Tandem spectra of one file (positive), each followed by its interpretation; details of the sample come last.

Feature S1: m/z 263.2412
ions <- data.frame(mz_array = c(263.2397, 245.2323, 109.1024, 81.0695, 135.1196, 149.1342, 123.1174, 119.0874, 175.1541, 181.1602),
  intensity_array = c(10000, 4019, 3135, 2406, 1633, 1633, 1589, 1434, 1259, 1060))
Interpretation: No confident match or formula. tR 7.2 min.

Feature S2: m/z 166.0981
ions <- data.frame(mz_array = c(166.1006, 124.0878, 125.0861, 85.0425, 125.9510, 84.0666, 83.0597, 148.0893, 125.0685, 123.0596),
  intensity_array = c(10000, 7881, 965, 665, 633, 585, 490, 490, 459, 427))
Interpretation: Precursor loses C2H2O to 124.0878. Ranked ion formulas (unconfirmed): C8H12N3O+ (31% of fragment height). tR 7.9 min.

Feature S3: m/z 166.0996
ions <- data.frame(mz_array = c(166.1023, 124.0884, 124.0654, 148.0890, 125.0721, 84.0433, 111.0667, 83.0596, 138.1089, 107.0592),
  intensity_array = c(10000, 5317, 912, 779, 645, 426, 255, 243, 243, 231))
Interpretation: Precursor loses H2O to 148.0890, C2H2O to 124.0884. Fragments with one fitting formula: 125.0721 C6H9N2O+. tR 7.8 min.

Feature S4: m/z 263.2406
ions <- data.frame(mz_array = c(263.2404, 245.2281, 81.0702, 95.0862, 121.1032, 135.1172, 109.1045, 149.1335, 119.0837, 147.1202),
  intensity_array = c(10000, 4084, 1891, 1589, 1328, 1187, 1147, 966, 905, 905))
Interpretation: No annotation. tR 7.2 min.

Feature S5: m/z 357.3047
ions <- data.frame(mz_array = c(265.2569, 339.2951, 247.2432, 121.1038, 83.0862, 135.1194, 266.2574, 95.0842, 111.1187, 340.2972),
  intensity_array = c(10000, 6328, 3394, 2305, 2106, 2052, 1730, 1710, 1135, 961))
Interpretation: Precursor loses H2O to 339.2951. Fragments with one fitting formula: 83.0862 C6H11+. tR 7.2 min.

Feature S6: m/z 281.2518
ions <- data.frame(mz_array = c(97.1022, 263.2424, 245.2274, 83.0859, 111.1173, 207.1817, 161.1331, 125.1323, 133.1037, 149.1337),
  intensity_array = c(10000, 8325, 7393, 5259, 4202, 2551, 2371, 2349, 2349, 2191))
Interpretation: Precursor loses H2O to 263.2424. tR 7.2 min.

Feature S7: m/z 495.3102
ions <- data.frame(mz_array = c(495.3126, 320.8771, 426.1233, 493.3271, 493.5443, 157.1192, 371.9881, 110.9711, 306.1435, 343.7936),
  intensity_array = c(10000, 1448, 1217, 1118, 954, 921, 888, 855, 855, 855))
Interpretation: Best ion formula, uncertain: C29H44NaO5+. Another ion of the same compound would help confirm this. tR 8.2 min.

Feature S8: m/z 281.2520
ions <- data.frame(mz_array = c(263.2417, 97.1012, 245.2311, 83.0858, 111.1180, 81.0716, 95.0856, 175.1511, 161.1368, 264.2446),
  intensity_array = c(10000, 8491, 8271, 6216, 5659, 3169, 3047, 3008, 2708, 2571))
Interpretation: Precursor loses H2O to 263.2417, 2 H2O to 245.2311. tR 7.2 min.

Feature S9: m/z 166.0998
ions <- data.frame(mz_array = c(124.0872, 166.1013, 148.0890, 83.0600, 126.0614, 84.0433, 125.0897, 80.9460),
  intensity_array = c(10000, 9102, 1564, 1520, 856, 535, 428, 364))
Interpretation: Precursor loses H2O to 148.0890. tR 7.9 min.

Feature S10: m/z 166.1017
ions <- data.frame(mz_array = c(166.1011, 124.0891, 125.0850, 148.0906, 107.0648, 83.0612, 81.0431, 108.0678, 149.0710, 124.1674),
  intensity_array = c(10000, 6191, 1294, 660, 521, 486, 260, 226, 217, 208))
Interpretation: Precursor loses H2O to 148.0906. tR 8.4 min.

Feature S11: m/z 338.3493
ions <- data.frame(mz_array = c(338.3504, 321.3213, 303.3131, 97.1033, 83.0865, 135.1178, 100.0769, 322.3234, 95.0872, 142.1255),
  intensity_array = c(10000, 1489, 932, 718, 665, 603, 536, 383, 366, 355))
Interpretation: Precursor loses NH3 to 321.3213, H2O + NH3 to 303.3131. Fragments with one fitting formula: 135.1178 C10H15+, 100.0769 C5H10NO+, 83.0865 C6H11+. tR 8.3 min.

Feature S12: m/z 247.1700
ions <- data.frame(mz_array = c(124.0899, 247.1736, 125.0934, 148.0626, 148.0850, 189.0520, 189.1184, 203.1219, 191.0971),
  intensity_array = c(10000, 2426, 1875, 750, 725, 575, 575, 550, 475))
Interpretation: Best ion formula, uncertain: C16H23O2+. This scan alone may not settle the call. Some main peaks are unassigned, so the spectrum may be mixed. tR 8.4 min.

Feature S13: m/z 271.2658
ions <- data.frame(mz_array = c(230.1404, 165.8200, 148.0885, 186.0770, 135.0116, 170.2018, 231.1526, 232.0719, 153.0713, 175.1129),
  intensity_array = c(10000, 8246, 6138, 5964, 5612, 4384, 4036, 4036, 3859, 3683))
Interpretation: Best ion formula, uncertain: C17H35O2+. This scan alone may not settle the call. tR 7.8 min.

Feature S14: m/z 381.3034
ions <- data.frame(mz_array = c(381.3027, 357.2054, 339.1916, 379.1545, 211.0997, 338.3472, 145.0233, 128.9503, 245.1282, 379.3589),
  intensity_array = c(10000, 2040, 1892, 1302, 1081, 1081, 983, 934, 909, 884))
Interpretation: Best ion formula, uncertain: C23H41O4+. This scan alone may not settle the call. tR 7.7 min.

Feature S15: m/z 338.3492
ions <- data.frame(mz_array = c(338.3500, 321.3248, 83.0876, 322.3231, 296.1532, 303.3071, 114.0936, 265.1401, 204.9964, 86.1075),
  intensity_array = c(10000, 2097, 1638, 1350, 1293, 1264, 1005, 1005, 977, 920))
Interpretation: No confident match or formula. tR 8.3 min.

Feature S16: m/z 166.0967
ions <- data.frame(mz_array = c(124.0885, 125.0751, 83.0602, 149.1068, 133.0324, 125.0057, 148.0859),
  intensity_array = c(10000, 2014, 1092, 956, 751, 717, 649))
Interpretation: Ranked ion formulas (unconfirmed): C8H12N3O+ (55% of fragment height). The first would be C8H11N3O as [M+H]+. Assuming C8H12N3O+: fragments: 148.0859 C8H10N3+, 83.0602 C4H7N2+. tR 7.4 min.

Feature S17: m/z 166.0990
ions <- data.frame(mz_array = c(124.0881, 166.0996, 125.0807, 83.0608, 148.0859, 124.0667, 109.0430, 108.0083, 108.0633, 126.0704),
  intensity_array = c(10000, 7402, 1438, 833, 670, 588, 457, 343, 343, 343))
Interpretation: Precursor loses C2H2O to 124.0881. Fragments with one fitting formula: 83.0608 C4H7N2+. Ranked ion formulas (unconfirmed): C8H12N3O+ (47% of fragment height). tR 7.9 min.

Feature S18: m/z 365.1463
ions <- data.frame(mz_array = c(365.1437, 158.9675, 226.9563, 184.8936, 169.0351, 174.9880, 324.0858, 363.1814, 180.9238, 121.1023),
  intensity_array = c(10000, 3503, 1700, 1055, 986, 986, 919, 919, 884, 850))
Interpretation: Fragments with one fitting formula: 121.1023 C9H13+. tR 8.1 min.

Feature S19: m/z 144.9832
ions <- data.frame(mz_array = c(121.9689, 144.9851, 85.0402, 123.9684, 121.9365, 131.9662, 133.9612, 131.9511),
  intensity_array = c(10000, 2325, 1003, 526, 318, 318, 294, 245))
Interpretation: Best ion formula, uncertain: C5H2N2NaS+. This scan alone may not settle the call. Some main peaks are unassigned, so the spectrum may be mixed. tR 8.5 min.

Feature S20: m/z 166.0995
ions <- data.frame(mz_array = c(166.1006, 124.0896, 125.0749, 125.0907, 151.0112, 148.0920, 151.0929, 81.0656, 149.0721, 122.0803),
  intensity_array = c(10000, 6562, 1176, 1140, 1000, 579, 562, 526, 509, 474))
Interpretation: Precursor loses C2H2O to 124.0896. Ranked ion formulas (unconfirmed): C6H17NO2P+ (37% of fragment height). tR 7.7 min.

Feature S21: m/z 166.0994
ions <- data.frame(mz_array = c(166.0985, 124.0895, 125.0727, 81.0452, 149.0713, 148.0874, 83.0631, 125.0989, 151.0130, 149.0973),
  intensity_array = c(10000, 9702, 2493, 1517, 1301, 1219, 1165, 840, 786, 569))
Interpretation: Precursor loses C2H2O to 124.0895. Fragments with one fitting formula: 149.0973 C10H13O+, 81.0452 C4H5N2+. tR 7.8 min.

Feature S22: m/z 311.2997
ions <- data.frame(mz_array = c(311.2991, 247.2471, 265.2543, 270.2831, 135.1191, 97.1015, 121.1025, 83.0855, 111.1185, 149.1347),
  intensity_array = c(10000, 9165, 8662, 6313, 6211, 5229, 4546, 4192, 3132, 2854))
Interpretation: Fragments with one fitting formula: 97.1015 C7H13+, 83.0855 C6H11+. tR 7.5 min.

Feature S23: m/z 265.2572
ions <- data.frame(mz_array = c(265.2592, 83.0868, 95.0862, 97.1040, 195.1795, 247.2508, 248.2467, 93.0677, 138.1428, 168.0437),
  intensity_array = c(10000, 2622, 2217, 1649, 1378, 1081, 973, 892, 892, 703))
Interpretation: Not annotated. tR 7.6 min.

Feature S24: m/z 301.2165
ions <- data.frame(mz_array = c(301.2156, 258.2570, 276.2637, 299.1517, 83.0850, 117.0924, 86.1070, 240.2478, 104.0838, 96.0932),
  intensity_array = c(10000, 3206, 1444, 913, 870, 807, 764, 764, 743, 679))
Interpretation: Best ion formula, uncertain: C20H29O2+. tR 7.5 min.

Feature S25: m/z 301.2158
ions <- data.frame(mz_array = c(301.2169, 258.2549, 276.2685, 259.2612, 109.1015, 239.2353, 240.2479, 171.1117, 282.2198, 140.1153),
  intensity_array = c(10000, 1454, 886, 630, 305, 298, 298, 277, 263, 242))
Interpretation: Best ion formula, uncertain: C20H29O2+. This scan alone may not settle the call. tR 7.5 min.

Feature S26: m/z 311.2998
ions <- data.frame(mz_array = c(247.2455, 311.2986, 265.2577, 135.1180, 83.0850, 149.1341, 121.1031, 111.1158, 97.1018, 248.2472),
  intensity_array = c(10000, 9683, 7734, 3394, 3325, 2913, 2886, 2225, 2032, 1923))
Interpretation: Precursor loses C2H6O to 265.2577. Fragments with one fitting formula: 111.1158 C8H15+, 97.1018 C7H13+, 83.0850 C6H11+. tR 7.5 min.

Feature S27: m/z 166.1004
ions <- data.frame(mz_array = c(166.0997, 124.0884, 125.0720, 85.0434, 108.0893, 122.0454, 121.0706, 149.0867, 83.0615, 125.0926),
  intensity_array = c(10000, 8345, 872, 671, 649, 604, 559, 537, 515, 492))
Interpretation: Fragments with one fitting formula: 125.0720 C6H9N2O+, 83.0615 C4H7N2+. tR 7.2 min.

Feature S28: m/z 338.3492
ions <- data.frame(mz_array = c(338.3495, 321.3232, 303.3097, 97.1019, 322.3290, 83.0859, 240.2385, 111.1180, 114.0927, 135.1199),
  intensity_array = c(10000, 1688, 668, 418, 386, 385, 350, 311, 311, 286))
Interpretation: Precursor loses NH3 to 321.3232. Fragments with one fitting formula: 114.0927 C6H12NO+, 111.1180 C8H15+, 97.1019 C7H13+, 83.0859 C6H11+. tR 8.3 min.

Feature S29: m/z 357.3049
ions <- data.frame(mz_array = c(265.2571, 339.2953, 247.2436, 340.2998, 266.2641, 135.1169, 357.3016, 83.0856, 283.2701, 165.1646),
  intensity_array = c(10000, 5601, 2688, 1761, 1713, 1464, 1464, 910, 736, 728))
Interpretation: Precursor loses H2O to 339.2953. Fragments with one fitting formula: 165.1646 C12H21+, 135.1169 C10H15+, 83.0856 C6H11+. tR 7.2 min.

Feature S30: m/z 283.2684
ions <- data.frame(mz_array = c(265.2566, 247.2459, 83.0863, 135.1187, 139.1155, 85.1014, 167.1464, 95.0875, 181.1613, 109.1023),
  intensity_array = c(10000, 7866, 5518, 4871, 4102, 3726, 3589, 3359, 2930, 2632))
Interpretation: Precursor loses H2O to 265.2566, 2 H2O to 247.2459. Fragments with one fitting formula: 83.0863 C6H11+. tR 7.6 min.

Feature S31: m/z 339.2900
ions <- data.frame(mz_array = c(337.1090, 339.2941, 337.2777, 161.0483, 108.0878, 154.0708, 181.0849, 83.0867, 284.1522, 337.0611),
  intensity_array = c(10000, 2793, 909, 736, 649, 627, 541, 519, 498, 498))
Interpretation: Best ion formula, uncertain: C21H39O3+. This scan alone may not settle the call. Some main peaks are unassigned, so the spectrum may be mixed. tR 7.4 min.

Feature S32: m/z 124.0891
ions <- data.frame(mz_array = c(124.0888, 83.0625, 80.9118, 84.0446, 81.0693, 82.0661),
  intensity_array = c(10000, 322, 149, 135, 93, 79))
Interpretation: Fragments with one fitting formula: 82.0661 C5H8N+. tR 7.5 min.

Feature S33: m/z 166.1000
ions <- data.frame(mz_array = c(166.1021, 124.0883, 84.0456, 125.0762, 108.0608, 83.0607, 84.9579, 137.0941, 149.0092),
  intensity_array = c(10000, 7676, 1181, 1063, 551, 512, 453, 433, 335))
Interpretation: Precursor loses C2H2O to 124.0883. Fragments with one fitting formula: 84.0456 C4H6NO+. Commonly read as 84.0456 (glutamate or glutamine fragment), though other structures fit. tR 7.3 min.

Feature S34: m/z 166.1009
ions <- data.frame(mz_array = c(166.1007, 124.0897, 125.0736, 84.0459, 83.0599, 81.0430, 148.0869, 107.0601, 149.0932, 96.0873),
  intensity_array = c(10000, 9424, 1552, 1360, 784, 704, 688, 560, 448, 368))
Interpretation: Precursor loses C2H2O to 124.0897. tR 8.0 min.

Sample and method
Organism: Homo sapiens
Instrument: impact
Run details: material: feces; method: C18 reverse phase, ESI positive, Maxis Impact HD; clinical group: healthy; extract: ethanol-water (9:1); time: day 18
Project: Malawi Legume Study
